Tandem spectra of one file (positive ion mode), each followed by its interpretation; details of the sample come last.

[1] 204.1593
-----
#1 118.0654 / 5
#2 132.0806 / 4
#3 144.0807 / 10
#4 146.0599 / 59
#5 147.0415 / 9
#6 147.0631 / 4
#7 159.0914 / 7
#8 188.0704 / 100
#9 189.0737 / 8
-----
Tentative composition C10H22NO3+. The call may need more than this one scan. Some main peaks are unassigned, so the spectrum may be mixed. RT 1.2 min.

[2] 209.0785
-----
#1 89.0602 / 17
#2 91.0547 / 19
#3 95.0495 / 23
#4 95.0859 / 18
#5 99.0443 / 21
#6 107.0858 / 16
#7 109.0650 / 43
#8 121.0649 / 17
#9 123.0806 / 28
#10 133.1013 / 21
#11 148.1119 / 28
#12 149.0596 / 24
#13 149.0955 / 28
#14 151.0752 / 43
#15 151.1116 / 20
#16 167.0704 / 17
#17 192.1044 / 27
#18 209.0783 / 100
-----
Tentative composition C9H14NaO4+. May be an in-source fragment. RT 1.1 min.
Fragment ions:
  89.0602: C4H9O2+
  91.0547: C7H7+
  95.0495: C6H7O+
  95.0859: C7H11+
  99.0443: C5H7O2+
  107.0858: C8H11+
  109.0650: C7H9O+
  121.0649: C8H9O+
  123.0806: C8H11O+
  149.0596: C9H9O2+
  151.0752: C9H11O2+
  167.0704: C9H11O3+
  209.0783: precursor

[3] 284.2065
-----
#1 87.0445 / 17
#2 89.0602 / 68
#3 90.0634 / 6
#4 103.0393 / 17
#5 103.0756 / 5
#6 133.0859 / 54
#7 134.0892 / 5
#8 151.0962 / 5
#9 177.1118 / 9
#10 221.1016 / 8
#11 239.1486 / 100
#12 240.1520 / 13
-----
Tentatively 3,6,9,12,15-Pentaoxaheptadecan-1-ol, CCOCCOCCOCCOCCOCCO (C12H26O6, [M+NH4]+). Class: Organooxygen compounds. RT 1.2 min.
Fragment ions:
  87.0445: C4H7O2+
  89.0602: C4H9O2+
  103.0393: C4H7O3+
  103.0756: C5H11O2+
  151.0962: C6H15O4+
  239.1486: C10H23O6+
Possible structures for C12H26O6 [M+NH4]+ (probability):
  3,6,9,12,15-Pentaoxaheptadecan-1-ol, CCOCCOCCOCCOCCOCCO 0.53
  other 0.47

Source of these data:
Source given for the study: drinking fountain
Mass spectrometer: Q Exactive
Preparation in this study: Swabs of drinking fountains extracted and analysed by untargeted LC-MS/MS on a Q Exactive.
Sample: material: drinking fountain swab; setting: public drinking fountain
Study: Wide MS Course Human Habitat Group 5
MassIVE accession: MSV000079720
